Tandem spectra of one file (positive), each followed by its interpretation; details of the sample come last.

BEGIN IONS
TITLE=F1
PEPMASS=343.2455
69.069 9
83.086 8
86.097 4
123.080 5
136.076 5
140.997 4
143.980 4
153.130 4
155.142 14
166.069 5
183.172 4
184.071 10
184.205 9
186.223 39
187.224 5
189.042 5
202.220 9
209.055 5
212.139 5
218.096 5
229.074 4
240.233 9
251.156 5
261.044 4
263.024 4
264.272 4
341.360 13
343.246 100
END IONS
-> By mass alone: 123.080 C8H11O+, 86.097 C5H12N+, 83.086 C6H11+, 69.069 C5H9+. No formula scored well. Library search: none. Eluted at 6.1 min.

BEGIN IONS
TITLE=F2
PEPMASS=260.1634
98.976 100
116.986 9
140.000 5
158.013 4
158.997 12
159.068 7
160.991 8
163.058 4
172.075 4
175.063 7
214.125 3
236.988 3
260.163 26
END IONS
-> Reads as calcium adduct ion (CaC10H26N3O2+). Eluted at 5.3 min.

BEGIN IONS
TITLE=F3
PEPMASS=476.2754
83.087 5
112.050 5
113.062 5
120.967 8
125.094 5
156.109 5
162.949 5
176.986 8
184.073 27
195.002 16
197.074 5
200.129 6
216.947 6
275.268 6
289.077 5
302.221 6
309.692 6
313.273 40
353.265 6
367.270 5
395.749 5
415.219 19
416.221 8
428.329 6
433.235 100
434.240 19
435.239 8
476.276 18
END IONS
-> Ion formula C21H44NNaO7P+; adduct and structure open. Eluted at 6.5 min.

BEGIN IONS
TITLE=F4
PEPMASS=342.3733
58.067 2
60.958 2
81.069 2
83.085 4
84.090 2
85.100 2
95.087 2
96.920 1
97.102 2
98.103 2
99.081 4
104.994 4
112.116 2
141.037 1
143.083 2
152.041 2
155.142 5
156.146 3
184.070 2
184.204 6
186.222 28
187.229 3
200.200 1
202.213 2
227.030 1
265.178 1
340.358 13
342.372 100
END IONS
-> Best ion formula, uncertain: C22H48NO+. Eluted at 5.9 min.
Assigned peaks: 83.085 C6H11+ | 85.100 C6H13+ | 99.081 C6H11O+ | 155.142 C10H19O+ (loss of C12H29N) | 186.222 C12H28N+ (loss of C10H20O) | 200.200 C12H26NO+ (loss of C10H22) | 342.372 C22H48NO+ (precursor)

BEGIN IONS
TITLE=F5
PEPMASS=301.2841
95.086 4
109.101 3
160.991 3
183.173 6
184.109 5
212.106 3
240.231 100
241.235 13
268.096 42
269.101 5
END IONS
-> [M+H]+ of C17H36N2O2; a weak lead is lauramidopropyl dimethylamine oxide, CCCCCCCCCCCC(=O)NCCC[N+](C)(C)[O-] or something close to it. Eluted at 5.1 min.
Assigned peaks: 240.231 C15H30NO+ (loss of C2H7NO)
Candidates for C17H36N2O2 [M+H]+, with the chance of each: lauramidopropyl dimethylamine oxide, CCCCCCCCCCCC(=O)NCCC[N+](C)(C)[O-] 0.69 | none of these 0.31

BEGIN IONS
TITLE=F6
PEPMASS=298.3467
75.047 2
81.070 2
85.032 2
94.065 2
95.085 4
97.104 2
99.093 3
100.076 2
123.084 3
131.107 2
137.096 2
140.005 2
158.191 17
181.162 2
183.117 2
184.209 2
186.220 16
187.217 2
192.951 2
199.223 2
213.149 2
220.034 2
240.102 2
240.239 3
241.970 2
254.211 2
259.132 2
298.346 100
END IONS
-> Ion formula C20H44N+; adduct and structure open. Eluted at 6.2 min.

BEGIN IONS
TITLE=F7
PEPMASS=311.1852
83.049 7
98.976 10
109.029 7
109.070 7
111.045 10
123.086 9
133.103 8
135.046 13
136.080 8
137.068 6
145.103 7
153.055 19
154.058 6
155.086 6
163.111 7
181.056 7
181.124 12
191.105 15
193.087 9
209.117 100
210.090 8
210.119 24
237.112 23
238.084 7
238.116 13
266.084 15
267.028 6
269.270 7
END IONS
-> Best ion formula, uncertain: C17H27O5+. Eluted at 5.4 min.
Assigned peaks: 83.049 C5H7O+ | 109.029 C6H5O2+ | 111.045 C6H7O2+ | 153.055 C8H9O3+ (loss of C9H18O2) | 155.086 C12H11+ (loss of C5H16O5) | 163.111 C11H15O+ (loss of C6H12O4) | 209.117 C12H17O3+ (loss of C5H10O2) | 237.112 C13H17O4+ (loss of C4H10O)
Candidates for C17H26O5 [M+H]+, with the chance of each: COCCCOc1cc(CC(C(=O)O)C(C)C)ccc1OC 0.21 | none of these 0.79

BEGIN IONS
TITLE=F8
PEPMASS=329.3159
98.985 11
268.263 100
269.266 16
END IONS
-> [M+H]+ of C19H40N2O2; probably N,N-dimethyl-3-(tetradecanoylamino)propan-1-amine oxide, CCCCCCCCCCCCCC(=O)NCCC[N+](C)(C)[O-] or a near isomer. Eluted at 5.4 min.
Assigned peaks: 268.263 C17H34NO+ (loss of C2H7NO)
Candidates for C19H40N2O2 [M+H]+, with the chance of each: N,N-dimethyl-3-(tetradecanoylamino)propan-1-amine oxide, CCCCCCCCCCCCCC(=O)NCCC[N+](C)(C)[O-] 0.70 | none of these 0.30

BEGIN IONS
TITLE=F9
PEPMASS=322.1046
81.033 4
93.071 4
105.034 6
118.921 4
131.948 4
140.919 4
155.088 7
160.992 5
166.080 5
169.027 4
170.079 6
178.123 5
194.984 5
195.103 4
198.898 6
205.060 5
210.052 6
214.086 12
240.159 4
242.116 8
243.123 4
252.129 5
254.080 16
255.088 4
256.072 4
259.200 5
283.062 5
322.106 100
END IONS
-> Best ion formula, uncertain: C17H17NNaO4+. Eluted at 5.1 min.

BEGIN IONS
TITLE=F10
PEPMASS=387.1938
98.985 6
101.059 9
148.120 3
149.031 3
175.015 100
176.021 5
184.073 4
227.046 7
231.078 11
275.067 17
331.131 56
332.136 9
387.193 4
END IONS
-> Best ion formula, uncertain: C19H32O6P+. Eluted at 5.7 min.
Assigned peaks: 98.985 H4O4P+ | 101.059 C5H9O2+ | 175.015 C6H8O4P+ | 227.046 C10H12O4P+ (loss of C9H20O2) | 231.078 C10H16O4P+ (loss of C9H16O2) | 275.067 C11H16O6P+ (loss of C8H16) | 331.131 C15H24O6P+ (loss of C4H8) | 387.193 C19H32O6P+ (precursor)
Candidates for C19H31O6P [M+H]+, with the chance of each: CC(C)(C)c1ccc(OP2(=O)OCC(CO)(CO)CO2)c(C(C)(C)C)c1 (in silico) 0.18 | none of these 0.82

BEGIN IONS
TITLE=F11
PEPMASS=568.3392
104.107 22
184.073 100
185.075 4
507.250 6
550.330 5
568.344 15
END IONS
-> Likely the lipid LPC 22:6 (C30H50NO7P, [M+H]+). Eluted at 6.3 min.
Assigned peaks: 104.107 C5H14NO+ | 184.073 C5H15NO4P+ | 550.330 C30H49NO6P+ (loss of H2O) | 568.344 C30H51NO7P+ (precursor)

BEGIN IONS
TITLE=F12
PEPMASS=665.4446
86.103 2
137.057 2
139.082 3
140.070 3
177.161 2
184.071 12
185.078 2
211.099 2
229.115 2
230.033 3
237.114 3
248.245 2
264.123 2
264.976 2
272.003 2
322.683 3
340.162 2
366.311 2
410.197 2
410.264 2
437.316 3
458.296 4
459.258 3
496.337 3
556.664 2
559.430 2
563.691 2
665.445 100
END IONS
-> No formula scored well. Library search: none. Eluted at 6.5 min.

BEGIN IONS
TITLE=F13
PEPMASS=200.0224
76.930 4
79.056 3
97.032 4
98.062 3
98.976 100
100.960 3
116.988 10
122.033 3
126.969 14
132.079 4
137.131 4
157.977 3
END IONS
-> Reads as inorganic or metal-containing ion. Eluted at 6.0 min.

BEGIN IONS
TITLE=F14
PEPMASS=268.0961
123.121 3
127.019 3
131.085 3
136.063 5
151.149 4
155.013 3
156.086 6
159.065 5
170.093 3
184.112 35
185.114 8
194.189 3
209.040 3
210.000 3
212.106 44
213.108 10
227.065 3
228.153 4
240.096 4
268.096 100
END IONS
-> Ion formula C16H14NO3+; adduct and structure open. This scan alone may not settle the call. Eluted at 5.5 min.
Assigned peaks: 131.085 C10H11+ (loss of C6H3NO3) | 184.112 C13H14N+ (loss of C3O3) | 212.106 C14H14NO+ (loss of C2O2) | 268.096 C16H14NO3+ (precursor)
Candidates, with the chance of each: Coumarin 343, O=C(O)c1cc2cc3c4c(c2oc1=O)CCCN4CCC3 as [M+H-H2O]+ 0.30 | Cc1cc(=O)oc2c1c(=O)n1c3c(cccc23)CCC1 as [M+H]+ 0.03 | none of these 0.67

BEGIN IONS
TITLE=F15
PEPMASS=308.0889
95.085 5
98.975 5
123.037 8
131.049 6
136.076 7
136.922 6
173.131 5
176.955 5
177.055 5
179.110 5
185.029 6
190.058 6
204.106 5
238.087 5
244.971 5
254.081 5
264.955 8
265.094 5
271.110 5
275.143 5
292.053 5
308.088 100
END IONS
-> Best ion formula, uncertain: C16H15NNaO4+. This scan alone may not settle the call. Eluted at 5.0 min.

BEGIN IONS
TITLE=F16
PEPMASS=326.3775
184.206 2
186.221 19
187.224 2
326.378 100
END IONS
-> [M]+ of C22H48N; probably Didecyl-dimethylammonium, CCCCCCCCCC[N+](C)(C)CCCCCCCCCC or a near isomer. Eluted at 6.6 min.
Assigned peaks: 184.206 C12H26N+ (loss of C10H22) | 186.221 C12H28N+ (loss of C10H20) | 326.378 C22H48N+ (precursor)
Candidates for C22H48N [M]+, with the chance of each: Didecyl-dimethylammonium, CCCCCCCCCC[N+](C)(C)CCCCCCCCCC 0.81 | none of these 0.19

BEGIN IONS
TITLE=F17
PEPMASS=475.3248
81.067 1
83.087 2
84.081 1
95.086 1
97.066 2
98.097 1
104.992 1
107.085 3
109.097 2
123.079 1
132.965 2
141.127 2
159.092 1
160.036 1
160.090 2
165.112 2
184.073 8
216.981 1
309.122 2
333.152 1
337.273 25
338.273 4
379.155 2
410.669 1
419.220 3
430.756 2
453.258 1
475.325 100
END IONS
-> By mass alone: 159.092 C10H11N2+, 107.085 C8H11+, 95.086 C7H11+, 84.081 C5H10N+. No formula scored well. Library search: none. Eluted at 6.1 min.

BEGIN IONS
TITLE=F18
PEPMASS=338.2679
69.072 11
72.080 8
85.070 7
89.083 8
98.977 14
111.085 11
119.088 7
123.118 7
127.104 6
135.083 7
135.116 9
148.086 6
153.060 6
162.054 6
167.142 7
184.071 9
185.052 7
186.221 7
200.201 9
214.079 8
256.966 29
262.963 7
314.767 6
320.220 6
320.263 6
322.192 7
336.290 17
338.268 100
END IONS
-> By mass alone: 72.080 C4H10N+. No formula scored well. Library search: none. Eluted at 5.4 min.

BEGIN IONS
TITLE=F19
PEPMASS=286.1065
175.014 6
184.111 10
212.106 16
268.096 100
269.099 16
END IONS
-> [M+H]+ of C16H15NO4, probably Coumarin 343, O=C(O)c1cc2cc3c4c(c2oc1=O)CCCN4CCC3. Class: Coumarins and derivatives. Eluted at 5.0 min.
Assigned peaks: 184.111 C13H14N+ (loss of C3H2O4) | 212.106 C14H14NO+ (loss of C2H2O3) | 268.096 C16H14NO3+ (loss of H2O)
Candidates for C16H15NO4 [M+H]+, with the chance of each: Coumarin 343, O=C(O)c1cc2cc3c4c(c2oc1=O)CCCN4CCC3 0.82 | none of these 0.18

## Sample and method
Acquired on: impact
Setting: static 24-well plate, 37 C
Time: 72 h
Medium: Cordwell artificial sputum medium
Run type: medium control
Dataset: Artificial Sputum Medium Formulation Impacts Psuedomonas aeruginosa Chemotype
Tags: artificial sputum medium, ASM, Biofilm
Repository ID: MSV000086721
